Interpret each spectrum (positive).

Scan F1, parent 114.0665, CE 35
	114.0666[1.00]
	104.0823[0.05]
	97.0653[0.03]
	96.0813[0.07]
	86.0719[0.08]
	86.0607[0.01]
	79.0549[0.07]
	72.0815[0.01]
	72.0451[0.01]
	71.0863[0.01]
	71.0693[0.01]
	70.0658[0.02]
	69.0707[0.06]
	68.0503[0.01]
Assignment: The ion is C4H8N3O+. The spectrum may be mixed. Retention 5.5 min.

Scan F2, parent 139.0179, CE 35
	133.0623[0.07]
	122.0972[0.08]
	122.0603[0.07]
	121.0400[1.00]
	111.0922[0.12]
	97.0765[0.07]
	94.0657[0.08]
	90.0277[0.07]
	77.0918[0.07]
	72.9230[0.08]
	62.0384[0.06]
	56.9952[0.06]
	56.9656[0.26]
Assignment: Unassigned. The spectrum may be mixed. Retention 5.2 min.

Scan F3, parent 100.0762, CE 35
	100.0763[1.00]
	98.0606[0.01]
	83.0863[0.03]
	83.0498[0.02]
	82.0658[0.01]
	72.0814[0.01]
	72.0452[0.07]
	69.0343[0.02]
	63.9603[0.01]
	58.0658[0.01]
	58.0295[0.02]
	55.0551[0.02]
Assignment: C5H10NO+; most likely C5H9NO as [M+H]+. No structure assigned. Retention 5.2 min.
Possible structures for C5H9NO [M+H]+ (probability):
  Butyl isocyanate, CCCCN=C=O: 8%
  4-ethylazetidin-2-one, CCC1CC(=O)N1: 7%
  none of these: 85%
Fragment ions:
  55.0551 = C4H7+ (loss of CH3NO)
  58.0295 = C2H4NO+ (loss of C3H6)
  58.0658 = C3H8N+ (loss of C2H2O)
  69.0343 = C4H5O+ (loss of CH5N)
  72.0452 = C3H6NO+ (loss of C2H4)
  72.0814 = C4H10N+ (loss of CO)
  82.0658 = C5H8N+ (loss of H2O)
  83.0498 = C5H7O+ (loss of NH3)
  100.0763 = C5H10NO+ precursor

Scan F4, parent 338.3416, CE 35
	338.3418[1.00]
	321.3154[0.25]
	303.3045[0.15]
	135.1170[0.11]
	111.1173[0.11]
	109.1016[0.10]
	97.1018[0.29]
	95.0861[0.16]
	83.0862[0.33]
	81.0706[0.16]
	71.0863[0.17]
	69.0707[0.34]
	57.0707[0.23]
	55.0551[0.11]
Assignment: C22H44NO+; most likely C22H43NO as [M+H]+. No structure assigned. Likely class: Fatty Acyls. Retention 4.8 min.
Fragment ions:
  55.0551 = C4H7+
  57.0707 = C4H9+
  69.0707 = C5H9+
  71.0863 = C5H11+
  81.0706 = C6H9+
  83.0862 = C6H11+
  95.0861 = C7H11+
  97.1018 = C7H13+
  109.1016 = C8H13+
  111.1173 = C8H15+
  135.1170 = C10H15+
  321.3154 = C22H41O+ (loss of NH3)
  338.3418 = C22H44NO+ precursor

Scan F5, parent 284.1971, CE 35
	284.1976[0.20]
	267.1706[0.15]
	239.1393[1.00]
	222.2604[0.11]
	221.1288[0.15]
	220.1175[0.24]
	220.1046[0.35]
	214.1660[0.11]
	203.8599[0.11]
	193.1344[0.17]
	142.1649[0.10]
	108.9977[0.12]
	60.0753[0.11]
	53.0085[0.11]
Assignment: Ion formula probably C14H26N3O3+. Retention 5.1 min.
Fragment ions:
  193.1344 = C11H17N2O+ (loss of C3H9NO2)
  221.1288 = C12H17N2O2+ (loss of C2H9NO)
  239.1393 = C12H19N2O3+ (loss of C2H7N)
  267.1706 = C14H23N2O3+ (loss of NH3)
  284.1976 = C14H26N3O3+ precursor

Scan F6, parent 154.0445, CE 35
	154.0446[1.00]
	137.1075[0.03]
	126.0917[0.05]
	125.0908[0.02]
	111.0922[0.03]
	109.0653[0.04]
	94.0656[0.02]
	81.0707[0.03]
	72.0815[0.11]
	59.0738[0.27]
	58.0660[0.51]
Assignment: By mass alone: 109.0653 C7H9O+, 81.0707 C6H9+. The spectrum may be mixed. Retention 5.4 min.

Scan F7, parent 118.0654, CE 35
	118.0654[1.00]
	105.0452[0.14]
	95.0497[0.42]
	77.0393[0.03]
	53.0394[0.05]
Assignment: Ion formula probably C8H8N+. Retention 5.3 min.

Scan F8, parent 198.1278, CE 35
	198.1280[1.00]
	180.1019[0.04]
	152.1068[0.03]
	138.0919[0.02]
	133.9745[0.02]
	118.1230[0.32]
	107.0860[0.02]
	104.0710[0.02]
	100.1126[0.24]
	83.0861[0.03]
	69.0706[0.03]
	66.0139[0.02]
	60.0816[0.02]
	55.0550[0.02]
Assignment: The ion is C14H16N+. The spectrum may be mixed. Retention 5.1 min.

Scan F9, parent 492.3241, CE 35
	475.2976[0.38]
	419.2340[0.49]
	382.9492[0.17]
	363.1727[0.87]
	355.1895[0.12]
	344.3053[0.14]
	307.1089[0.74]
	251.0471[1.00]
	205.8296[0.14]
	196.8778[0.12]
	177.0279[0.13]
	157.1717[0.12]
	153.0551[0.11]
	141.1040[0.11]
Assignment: The ion is C28H47NO4P+. A better scan would help confirm this. Retention 5.1 min.

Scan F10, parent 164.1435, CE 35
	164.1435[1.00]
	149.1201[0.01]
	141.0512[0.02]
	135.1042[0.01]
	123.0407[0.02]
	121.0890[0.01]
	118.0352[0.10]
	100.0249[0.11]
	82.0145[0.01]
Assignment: Ion formula probably C11H18N+. Retention 5.0 min.

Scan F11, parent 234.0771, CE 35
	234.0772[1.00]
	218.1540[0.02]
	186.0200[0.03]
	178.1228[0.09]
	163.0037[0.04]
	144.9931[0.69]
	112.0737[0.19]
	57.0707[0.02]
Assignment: Tentatively C[N+](C)(CCO)CCCS(=O)(=O)[O-] (C7H17NO4S, [M+Na]+). Likely class: Organic sulfonic acids and derivatives. Retention 4.8 min.
Possible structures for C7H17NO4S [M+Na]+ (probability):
  C[N+](C)(CCO)CCCS(=O)(=O)[O-]: 54%
  none of these: 46%
Fragment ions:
  112.0737 = C4H11NNaO+
  144.9931 = C3H6NaO3S+ (loss of C4H11NO)
  163.0037 = C3H8NaO4S+ (loss of C4H9N)
  234.0772 = C7H17NNaO4S+ precursor

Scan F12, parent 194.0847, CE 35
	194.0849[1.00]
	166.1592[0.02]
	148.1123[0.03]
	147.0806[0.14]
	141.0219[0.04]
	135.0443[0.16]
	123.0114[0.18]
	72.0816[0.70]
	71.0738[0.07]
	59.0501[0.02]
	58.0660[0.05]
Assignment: Ion formula probably C7H16NO3S+. Retention 5.1 min.
Fragment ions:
  58.0660 = C3H8N+
  72.0816 = C4H10N+
  123.0114 = C3H7O3S+ (loss of C4H9N)
  194.0849 = C7H16NO3S+ precursor

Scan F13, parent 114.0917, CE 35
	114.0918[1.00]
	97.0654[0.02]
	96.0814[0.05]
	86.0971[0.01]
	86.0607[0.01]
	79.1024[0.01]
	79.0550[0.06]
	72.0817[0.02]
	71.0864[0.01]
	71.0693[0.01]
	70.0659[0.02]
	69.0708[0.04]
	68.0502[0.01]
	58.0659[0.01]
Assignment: C6H12NO+; most likely C6H11NO as [M+H]+. No structure assigned. Retention 4.9 min.
Possible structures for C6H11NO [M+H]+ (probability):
  Caprolactam, OC1=NCCCCC1: 35%
  none of these: 65%
Fragment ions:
  58.0659 = C3H8N+ (loss of C3H4O)
  68.0502 = C4H6N+ (loss of C2H6O)
  69.0708 = C5H9+ (loss of CH3NO)
  70.0659 = C4H8N+ (loss of C2H4O)
  71.0864 = C5H11+ (loss of HNCO)
  72.0817 = C4H10N+ (loss of C2H2O)
  79.0550 = C6H7+ (loss of H2O + NH3)
  86.0607 = C4H8NO+ (loss of C2H4)
  86.0971 = C5H12N+ (loss of CO)
  96.0814 = C6H10N+ (loss of H2O)
  97.0654 = C6H9O+ (loss of NH3)
  114.0918 = C6H12NO+ precursor

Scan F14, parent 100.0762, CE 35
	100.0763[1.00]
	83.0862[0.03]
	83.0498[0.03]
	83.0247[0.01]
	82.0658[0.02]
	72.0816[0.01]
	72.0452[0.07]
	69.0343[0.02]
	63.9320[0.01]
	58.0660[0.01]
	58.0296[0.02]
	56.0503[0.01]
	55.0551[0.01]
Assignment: C5H10NO+; most likely C5H9NO as [M+H]+. No structure assigned. Retention 4.8 min.
Possible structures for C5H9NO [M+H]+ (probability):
  Butyl isocyanate, CCCCN=C=O: 8%
  4-ethylazetidin-2-one, CCC1CC(=O)N1: 7%
  none of these: 85%
Fragment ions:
  55.0551 = C4H7+ (loss of CH3NO)
  56.0503 = C3H6N+ (loss of C2H4O)
  58.0296 = C2H4NO+ (loss of C3H6)
  58.0660 = C3H8N+ (loss of C2H2O)
  69.0343 = C4H5O+ (loss of CH5N)
  72.0452 = C3H6NO+ (loss of C2H4)
  72.0816 = C4H10N+ (loss of CO)
  82.0658 = C5H8N+ (loss of H2O)
  83.0498 = C5H7O+ (loss of NH3)
  100.0763 = C5H10NO+ precursor

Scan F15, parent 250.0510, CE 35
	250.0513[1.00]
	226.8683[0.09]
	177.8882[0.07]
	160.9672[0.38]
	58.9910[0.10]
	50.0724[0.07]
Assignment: Likely inorganic or metal-containing ion. Retention 4.8 min.

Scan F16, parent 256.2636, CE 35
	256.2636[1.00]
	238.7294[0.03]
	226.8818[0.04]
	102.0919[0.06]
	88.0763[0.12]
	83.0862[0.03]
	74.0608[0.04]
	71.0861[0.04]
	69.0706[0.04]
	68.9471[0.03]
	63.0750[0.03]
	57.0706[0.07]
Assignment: Tentatively Palmitamide, CCCCCCCCCCCCCCCC(N)=O or a related isomer (C16H33NO, [M+H]+). The spectrum may be mixed. Retention 5.4 min.
Possible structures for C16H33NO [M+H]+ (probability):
  Palmitamide, CCCCCCCCCCCCCCCC(N)=O: 56%
  none of these: 44%
Fragment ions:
  57.0706 = C4H9+
  69.0706 = C5H9+
  71.0861 = C5H11+
  74.0608 = C3H8NO+
  83.0862 = C6H11+
  88.0763 = C4H10NO+
  102.0919 = C5H12NO+
  256.2636 = C16H34NO+ precursor

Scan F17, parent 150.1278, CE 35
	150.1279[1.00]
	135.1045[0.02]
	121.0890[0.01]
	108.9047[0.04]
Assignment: The ion is C10H16N+. Retention 5.1 min.

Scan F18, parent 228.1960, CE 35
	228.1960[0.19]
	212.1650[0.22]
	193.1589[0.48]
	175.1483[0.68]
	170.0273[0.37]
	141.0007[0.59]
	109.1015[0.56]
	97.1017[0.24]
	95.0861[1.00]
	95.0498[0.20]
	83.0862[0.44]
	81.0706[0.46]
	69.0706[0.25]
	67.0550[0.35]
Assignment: C13H26NO2+; most likely C13H25NO2 as [M+H]+. No structure assigned. Retention 4.9 min.
Possible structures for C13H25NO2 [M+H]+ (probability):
  13-aminotridec-8-enoic acid, NCCCCC=CCCCCCCC(=O)O: 33%
  none of these: 67%
Fragment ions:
  67.0550 = C5H7+
  69.0706 = C5H9+
  81.0706 = C6H9+
  83.0862 = C6H11+
  95.0498 = C6H7O+
  95.0861 = C7H11+
  97.1017 = C7H13+
  109.1015 = C8H13+
  175.1483 = C13H19+ (loss of 2 H2O + NH3)
  193.1589 = C13H21O+ (loss of H2O + NH3)
  212.1650 = C12H22NO2+ (loss of CH4)
  228.1960 = C13H26NO2+ precursor

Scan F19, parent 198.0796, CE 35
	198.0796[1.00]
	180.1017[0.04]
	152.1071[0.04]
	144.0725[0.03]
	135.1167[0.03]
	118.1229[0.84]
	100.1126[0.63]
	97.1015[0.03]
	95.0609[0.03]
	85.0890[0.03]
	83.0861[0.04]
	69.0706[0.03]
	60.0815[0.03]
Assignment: Ion formula probably C6H16NO4S+. The spectrum may be mixed. Retention 5.2 min.
Possible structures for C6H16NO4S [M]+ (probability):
  CC(C[N+](C)(C)C)OS(=O)(=O)O (in silico): 21%
  none of these: 79%
Fragment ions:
  83.0861 = C6H11+
  100.1126 = C6H14N+ (loss of H2O4S)
  118.1229 = C6H16NO+ (loss of SO3)
  198.0796 = C6H16NO4S+ precursor

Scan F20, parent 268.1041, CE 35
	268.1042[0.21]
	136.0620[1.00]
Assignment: The ion is C10H14N5O4+. A better scan would help confirm this. Retention 5.0 min.
Possible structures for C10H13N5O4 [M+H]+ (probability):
  2-(hydroxymethyl)-5-(2-imino-1H-purin-9-yl)oxolane-3,4-diol, N=c1nc2c(c[nH]1)ncn2C1OC(CO)C(O)C1O: 11%
  Adenosine, Nc1ncnc2c1ncn2C1OC(CO)C(O)C1O: 6%
  2-(6-aminopurin-9-yl)-5-methoxyoxolane-3,4-diol, COC1OC(n2cnc3c(N)ncnc32)C(O)C1O: 6%
  Nc1nncc2c1ncn2C1OC(CO)C(O)C1O: 3%
  none of these: 74%
Fragment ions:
  136.0620 = C5H6N5+
  268.1042 = C10H14N5O4+ precursor

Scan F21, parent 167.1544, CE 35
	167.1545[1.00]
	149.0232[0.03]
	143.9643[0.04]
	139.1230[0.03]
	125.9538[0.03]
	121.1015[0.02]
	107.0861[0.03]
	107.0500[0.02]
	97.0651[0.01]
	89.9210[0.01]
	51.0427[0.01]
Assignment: Ion formula probably C10H19N2+. Retention 5.2 min.

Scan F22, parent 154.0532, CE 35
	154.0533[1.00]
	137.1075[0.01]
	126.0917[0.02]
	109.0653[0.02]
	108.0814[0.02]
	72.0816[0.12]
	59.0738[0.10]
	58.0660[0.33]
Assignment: Unknown. Retention 5.1 min.

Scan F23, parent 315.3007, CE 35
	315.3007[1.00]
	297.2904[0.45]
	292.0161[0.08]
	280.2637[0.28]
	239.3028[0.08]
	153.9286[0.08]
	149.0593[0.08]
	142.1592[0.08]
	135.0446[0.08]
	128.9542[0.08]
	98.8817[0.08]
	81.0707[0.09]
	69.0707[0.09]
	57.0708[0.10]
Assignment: Ion formula probably C18H39N2O2+. Retention 5.0 min.
Possible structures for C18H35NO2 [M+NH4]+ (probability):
  18-aminooctadec-9-enoic acid, NCCCCCCCCC=CCCCCCCCC(=O)O: 30%
  none of these: 70%
Fragment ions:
  57.0708 = C4H9+
  69.0707 = C5H9+
  81.0707 = C6H9+
  142.1592 = C9H20N+
  280.2637 = C18H34NO+ (loss of H2O + NH3)
  297.2904 = C18H37N2O+ (loss of H2O)
  315.3007 = C18H39N2O2+ precursor

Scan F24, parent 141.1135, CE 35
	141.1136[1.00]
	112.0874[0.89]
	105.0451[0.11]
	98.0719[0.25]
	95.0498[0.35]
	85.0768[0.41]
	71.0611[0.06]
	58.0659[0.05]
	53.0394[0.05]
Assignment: Tentatively Methenamine, C1N2CN3CN1CN(C2)C3 (C6H12N4, [M+H]+). Likely class: Diazinanes. Retention 5.0 min.
Possible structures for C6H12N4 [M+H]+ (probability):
  Methenamine, C1N2CN3CN1CN(C2)C3: 62%
  1,3,5,7-tetrazatricyclo[5.1.1.13,5]decane, C1N2CN1CN1CN(C1)C2: 16%
  1,2,3,4,5,6,7,8-octahydropyrazino[2,3-b]pyrazine, C1CNC2=C(N1)NCCN2: 4%
  none of these: 18%
Fragment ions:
  53.0394 = C4H5+ (loss of C2H8N4)
  58.0659 = C3H8N+ (loss of C3H5N3)
  71.0611 = C3H7N2+ (loss of C3H6N2)
  85.0768 = C4H9N2+ (loss of C2H4N2)
  98.0719 = C4H8N3+ (loss of C2H5N)
  112.0874 = C5H10N3+ (loss of CH3N)
  141.1136 = C6H13N4+ precursor

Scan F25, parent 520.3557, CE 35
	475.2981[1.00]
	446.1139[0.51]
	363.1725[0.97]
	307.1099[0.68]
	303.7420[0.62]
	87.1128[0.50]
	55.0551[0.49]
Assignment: Tentatively bis(2,4-ditert-butylphenyl) ethyl phosphate, CCOP(=O)(Oc1ccc(C(C)(C)C)cc1C(C)(C)C)Oc1ccc(C(C)(C)C)cc1C(C)(C)C (C30H47O4P, [M+NH4]+). A better scan would help confirm this. Retention 4.8 min.
Possible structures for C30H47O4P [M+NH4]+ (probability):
  bis(2,4-ditert-butylphenyl) ethyl phosphate, CCOP(=O)(Oc1ccc(C(C)(C)C)cc1C(C)(C)C)Oc1ccc(C(C)(C)C)cc1C(C)(C)C: 70%
  none of these: 30%
Fragment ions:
  55.0551 = C4H7+
  307.1099 = C16H20O4P+
  363.1725 = C20H28O4P+
  475.2981 = C28H44O4P+ (loss of C2H7N)

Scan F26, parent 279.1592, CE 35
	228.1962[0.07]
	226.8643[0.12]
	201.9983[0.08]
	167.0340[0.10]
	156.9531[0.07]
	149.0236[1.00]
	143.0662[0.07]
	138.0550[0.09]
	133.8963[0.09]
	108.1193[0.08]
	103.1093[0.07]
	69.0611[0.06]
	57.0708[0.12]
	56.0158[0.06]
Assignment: C16H23O4+; most likely C16H22O4 as [M+H]+. No structure assigned. Likely class: Benzene and substituted derivatives. A better scan would help confirm this. Retention 4.9 min.
Possible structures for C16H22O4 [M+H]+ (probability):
  Dibutyl phthalate, CCCCOC(=O)c1ccccc1C(=O)OCCCC: 30%
  Diisobutyl phthalate, CC(C)COC(=O)c1ccccc1C(=O)OCC(C)C: 11%
  none of these: 59%
Fragment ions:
  57.0708 = C4H9+
  149.0236 = C8H5O3+
  167.0340 = C8H7O4+

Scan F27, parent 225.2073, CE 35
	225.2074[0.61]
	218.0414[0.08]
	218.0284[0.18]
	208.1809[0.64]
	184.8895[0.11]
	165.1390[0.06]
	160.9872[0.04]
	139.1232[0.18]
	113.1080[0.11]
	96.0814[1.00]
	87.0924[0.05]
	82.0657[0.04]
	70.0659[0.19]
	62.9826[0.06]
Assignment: C12H25N4+; most likely C12H24N4 as [M+H]+. No structure assigned. Retention 5.0 min.
Possible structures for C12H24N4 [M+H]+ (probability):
  CC1CC2NC(C)NC3NC(C)CC(N1)C23: 14%
  5,12-dimethyl-1,4,8,11-tetrazacyclotetradeca-4,11-diene, CC1=NCCNCCC(C)=NCCNCC1: 10%
  CC1CC2NC(C)CC3NC(C)CC(N1)N32: 4%
  none of these: 72%
Fragment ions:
  70.0659 = C4H8N+
  82.0657 = C5H8N+
  87.0924 = C4H11N2+
  96.0814 = C6H10N+
  113.1080 = C6H13N2+
  139.1232 = C8H15N2+ (loss of C4H10N2)
  165.1390 = C10H17N2+ (loss of C2H8N2)
  208.1809 = C12H22N3+ (loss of NH3)
  225.2074 = C12H25N4+ precursor

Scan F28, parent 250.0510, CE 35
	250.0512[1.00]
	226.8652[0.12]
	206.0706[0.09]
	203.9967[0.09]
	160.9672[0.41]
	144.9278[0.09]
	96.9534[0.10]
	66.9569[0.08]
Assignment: Likely inorganic or metal-containing ion. Retention 5.4 min.

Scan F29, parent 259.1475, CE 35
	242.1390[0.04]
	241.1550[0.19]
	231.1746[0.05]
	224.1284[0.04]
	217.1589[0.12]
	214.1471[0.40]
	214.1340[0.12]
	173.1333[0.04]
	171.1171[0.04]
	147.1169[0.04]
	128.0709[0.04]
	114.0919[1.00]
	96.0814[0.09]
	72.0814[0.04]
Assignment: By mass alone: 114.0919 C6H12NO+, 96.0814 C6H10N+. Retention 4.8 min.

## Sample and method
Acquired on: Q Exactive
Run type: pooled QC
Method: HILIC positive mode DDA
This injection: material: Marine particulate matter; chromatography: HILIC; SeQuant ZIC- pHILIC (150 x 2.1mm,5um)
Dataset: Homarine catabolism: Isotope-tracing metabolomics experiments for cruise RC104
